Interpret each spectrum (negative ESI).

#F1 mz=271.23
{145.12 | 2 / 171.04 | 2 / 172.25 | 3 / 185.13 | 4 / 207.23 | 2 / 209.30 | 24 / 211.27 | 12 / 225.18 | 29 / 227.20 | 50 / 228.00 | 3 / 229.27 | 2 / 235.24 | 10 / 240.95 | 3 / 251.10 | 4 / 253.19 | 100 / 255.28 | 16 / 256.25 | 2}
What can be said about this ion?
Ion formula probably C16H31O3-. The call may need more than this one scan. RT 4753 s. Energy setting: 35.

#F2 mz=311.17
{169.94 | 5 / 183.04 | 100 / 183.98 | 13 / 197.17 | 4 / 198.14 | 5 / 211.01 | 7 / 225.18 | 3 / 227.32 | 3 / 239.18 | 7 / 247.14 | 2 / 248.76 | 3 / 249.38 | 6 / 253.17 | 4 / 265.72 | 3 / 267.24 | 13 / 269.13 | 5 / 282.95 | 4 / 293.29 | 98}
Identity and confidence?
Ion formula probably C17H27O3S-. The call may need more than this one scan. RT 4755 s. Energy setting: 35.

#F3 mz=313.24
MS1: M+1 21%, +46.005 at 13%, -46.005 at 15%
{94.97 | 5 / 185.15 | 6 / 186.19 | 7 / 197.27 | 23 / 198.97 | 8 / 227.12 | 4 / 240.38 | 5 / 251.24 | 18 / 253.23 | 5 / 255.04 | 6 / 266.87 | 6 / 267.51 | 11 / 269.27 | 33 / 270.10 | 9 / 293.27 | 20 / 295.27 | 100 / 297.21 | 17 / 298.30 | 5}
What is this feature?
Ion formula probably C18H33O4-. The call may need more than this one scan. RT 4760 s. Energy setting: 35.

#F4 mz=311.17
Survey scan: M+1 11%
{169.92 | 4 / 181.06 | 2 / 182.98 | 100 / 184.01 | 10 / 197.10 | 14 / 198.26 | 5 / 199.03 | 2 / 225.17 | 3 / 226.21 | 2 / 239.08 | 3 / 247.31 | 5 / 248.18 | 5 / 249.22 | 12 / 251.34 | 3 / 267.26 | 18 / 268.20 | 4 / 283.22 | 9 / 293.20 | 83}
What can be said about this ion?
Ion formula probably C17H27O3S-. The call may need more than this one scan. RT 4762 s. Energy setting: 35.

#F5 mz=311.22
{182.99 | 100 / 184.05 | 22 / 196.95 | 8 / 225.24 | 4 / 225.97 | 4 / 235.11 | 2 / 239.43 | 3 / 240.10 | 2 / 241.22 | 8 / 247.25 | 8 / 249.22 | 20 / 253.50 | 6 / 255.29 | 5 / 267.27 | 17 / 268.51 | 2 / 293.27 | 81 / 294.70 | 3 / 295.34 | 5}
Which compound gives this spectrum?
Ion formula probably C18H31O4-. The call may need more than this one scan. The spectrum may be mixed. RT 4766 s. Energy setting: 35.

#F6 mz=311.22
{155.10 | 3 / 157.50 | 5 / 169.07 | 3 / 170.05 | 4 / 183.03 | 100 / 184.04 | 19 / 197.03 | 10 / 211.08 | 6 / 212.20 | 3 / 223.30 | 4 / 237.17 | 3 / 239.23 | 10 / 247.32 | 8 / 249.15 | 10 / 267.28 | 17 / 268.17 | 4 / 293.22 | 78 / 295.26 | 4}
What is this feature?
Ion formula probably C18H31O4-. The call may need more than this one scan. The spectrum may be mixed. RT 4773 s. Energy setting: 35.

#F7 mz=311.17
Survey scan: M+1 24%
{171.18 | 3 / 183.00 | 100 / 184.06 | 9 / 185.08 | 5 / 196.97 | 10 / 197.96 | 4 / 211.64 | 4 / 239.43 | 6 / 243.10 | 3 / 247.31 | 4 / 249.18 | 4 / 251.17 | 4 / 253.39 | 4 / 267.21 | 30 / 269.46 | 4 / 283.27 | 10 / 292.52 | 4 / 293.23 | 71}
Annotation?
Ion formula probably C17H27O3S-. The call may need more than this one scan. RT 4786 s. Energy setting: 35.

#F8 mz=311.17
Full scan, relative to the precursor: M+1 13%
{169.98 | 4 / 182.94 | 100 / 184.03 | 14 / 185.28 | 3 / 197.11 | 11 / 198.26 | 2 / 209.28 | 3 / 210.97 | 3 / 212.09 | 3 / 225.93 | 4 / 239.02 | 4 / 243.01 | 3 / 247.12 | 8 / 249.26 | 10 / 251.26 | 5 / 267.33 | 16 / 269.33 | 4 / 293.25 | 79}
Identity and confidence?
Ion formula probably C17H27O3S-. The call may need more than this one scan. RT 4789 s. Energy setting: 35.

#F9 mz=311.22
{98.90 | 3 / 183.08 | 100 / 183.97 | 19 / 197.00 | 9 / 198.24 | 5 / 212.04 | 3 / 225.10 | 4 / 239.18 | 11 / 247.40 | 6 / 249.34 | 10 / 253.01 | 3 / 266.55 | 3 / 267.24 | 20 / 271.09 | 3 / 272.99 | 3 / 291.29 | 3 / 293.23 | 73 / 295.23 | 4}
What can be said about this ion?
Ion formula probably C18H31O4-. The call may need more than this one scan. The spectrum may be mixed. RT 4806 s. Energy setting: 35.

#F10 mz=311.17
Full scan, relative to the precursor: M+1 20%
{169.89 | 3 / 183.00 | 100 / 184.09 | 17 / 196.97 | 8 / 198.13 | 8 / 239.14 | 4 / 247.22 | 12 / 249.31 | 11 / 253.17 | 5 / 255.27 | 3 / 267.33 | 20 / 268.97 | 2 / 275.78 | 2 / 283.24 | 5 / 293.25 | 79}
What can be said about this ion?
Ion formula probably C17H27O3S-. The call may need more than this one scan. RT 4818 s. Energy setting: 35.

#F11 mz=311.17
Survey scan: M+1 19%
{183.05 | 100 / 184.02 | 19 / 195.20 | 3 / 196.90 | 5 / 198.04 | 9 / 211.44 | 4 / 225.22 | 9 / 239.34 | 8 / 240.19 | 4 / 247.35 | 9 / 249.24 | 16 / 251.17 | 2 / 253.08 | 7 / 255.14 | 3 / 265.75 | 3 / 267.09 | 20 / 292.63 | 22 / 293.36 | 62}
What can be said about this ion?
Ion formula probably C17H27O3S-. The call may need more than this one scan. RT 4822 s. Energy setting: 35.

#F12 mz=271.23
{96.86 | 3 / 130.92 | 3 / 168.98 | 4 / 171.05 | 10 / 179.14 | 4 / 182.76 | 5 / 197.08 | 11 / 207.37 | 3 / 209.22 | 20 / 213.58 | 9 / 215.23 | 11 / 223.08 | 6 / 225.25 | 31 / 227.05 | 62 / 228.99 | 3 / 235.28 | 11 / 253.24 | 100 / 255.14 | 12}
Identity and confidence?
Ion formula probably C16H31O3-. The call may need more than this one scan. RT 4825 s. Energy setting: 35.

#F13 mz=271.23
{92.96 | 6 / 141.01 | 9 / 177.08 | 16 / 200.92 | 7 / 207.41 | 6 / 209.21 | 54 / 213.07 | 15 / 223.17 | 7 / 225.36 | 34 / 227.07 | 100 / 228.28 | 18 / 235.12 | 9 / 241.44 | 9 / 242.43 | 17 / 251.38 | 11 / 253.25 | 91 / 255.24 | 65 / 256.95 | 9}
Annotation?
Ion formula probably C16H31O3-. The call may need more than this one scan. RT 4836 s. Energy setting: 35.

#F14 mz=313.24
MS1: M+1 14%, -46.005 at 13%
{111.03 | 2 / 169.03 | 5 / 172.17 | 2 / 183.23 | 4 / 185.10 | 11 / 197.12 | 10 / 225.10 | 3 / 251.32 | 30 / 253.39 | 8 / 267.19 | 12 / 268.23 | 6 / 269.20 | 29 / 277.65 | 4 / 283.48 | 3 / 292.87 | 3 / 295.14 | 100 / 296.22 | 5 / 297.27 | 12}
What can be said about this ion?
Ion formula probably C18H33O4-. The call may need more than this one scan. RT 4841 s. Energy setting: 35.

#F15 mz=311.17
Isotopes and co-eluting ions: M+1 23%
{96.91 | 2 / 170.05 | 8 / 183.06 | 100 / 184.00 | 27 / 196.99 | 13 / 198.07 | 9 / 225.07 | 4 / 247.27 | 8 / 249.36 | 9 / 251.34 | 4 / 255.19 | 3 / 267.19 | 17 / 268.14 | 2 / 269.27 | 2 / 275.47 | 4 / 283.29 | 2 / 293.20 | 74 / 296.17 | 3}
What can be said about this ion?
Ion formula probably C17H27O3S-. The call may need more than this one scan. RT 4845 s. Energy setting: 35.

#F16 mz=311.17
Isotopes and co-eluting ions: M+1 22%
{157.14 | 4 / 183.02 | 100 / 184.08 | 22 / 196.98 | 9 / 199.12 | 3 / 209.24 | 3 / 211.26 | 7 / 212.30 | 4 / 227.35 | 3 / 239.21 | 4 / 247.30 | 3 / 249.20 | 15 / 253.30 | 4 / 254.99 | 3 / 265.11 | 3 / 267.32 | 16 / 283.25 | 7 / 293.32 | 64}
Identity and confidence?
Ion formula probably C17H27O3S-. The call may need more than this one scan. RT 4848 s. Energy setting: 35.

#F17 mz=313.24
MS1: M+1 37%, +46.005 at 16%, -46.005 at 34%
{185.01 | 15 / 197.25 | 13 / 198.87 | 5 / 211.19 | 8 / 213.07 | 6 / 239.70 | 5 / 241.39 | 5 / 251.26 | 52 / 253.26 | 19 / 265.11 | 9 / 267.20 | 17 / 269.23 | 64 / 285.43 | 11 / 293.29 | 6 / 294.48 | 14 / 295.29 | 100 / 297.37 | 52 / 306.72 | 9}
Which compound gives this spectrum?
Ion formula probably C18H33O4-. The call may need more than this one scan. RT 4848 s. Energy setting: 35.

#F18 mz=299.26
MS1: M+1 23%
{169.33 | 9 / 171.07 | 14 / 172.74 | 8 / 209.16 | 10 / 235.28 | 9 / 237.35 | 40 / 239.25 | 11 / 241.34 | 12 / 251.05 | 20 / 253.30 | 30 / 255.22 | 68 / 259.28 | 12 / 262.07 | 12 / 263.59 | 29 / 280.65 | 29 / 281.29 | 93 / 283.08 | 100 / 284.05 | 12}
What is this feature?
Ion formula probably C18H35O3-. The call may need more than this one scan. RT 4868 s. Energy setting: 35.

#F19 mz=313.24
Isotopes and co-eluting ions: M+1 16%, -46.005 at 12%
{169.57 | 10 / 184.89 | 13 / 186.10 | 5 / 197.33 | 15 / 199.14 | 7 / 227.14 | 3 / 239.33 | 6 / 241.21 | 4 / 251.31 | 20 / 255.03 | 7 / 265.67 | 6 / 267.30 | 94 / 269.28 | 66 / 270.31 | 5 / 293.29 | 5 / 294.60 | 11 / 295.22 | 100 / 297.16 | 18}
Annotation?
Ion formula probably C18H33O4-. The call may need more than this one scan. RT 4870 s. Energy setting: 35.

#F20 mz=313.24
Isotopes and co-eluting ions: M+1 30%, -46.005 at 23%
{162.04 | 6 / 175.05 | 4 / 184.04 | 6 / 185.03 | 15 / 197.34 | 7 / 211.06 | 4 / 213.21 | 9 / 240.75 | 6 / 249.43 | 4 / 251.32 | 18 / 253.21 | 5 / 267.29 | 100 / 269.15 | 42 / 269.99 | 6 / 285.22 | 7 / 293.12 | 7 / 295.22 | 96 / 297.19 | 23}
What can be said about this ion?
Ion formula probably C18H33O4-. The call may need more than this one scan. RT 4875 s. Energy setting: 35.

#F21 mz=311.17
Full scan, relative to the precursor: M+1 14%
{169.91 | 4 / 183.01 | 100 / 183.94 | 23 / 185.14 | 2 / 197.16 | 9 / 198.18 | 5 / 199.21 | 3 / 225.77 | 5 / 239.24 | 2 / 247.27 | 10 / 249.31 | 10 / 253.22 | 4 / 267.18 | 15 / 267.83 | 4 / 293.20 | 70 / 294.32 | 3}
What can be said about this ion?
Ion formula probably C17H27O3S-. The call may need more than this one scan. (p = 0.69). RT 4878 s. Energy setting: 35.

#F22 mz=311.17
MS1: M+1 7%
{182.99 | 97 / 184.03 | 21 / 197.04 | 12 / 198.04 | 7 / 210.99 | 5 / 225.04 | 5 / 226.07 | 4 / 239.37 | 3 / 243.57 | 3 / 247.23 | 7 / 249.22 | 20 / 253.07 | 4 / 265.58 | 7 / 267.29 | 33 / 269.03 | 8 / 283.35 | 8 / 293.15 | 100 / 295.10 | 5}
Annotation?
Ion formula probably C17H27O3S-. The call may need more than this one scan. RT 4881 s. Energy setting: 35.

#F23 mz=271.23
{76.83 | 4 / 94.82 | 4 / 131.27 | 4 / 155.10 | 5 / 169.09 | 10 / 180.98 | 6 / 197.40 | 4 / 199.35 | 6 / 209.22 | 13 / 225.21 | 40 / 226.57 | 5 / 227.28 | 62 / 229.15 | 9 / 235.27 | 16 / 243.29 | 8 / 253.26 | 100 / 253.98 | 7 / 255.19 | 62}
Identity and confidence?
Ion formula probably C16H31O3-. The call may need more than this one scan. RT 4898 s. Energy setting: 35.

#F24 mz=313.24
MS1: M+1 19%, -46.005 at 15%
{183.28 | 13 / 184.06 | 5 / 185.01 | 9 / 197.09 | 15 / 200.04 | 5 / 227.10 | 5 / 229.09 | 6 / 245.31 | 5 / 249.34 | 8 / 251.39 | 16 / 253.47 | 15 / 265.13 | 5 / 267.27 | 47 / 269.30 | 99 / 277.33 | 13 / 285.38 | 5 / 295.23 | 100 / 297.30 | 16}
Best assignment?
Ion formula probably C18H33O4-. The call may need more than this one scan. RT 4900 s. Energy setting: 35.

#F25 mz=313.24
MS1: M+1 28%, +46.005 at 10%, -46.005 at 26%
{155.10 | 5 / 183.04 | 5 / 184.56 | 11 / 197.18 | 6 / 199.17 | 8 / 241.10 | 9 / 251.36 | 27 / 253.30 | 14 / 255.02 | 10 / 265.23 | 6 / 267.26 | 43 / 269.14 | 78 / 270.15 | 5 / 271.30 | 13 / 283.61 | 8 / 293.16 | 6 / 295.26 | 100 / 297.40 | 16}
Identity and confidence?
Ion formula probably C18H33O4-. The call may need more than this one scan. RT 4905 s. Energy setting: 35.

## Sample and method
Instrument: LTQ-FT (Thermo Fisher Scientific)
Sample: blank or medium control
Study: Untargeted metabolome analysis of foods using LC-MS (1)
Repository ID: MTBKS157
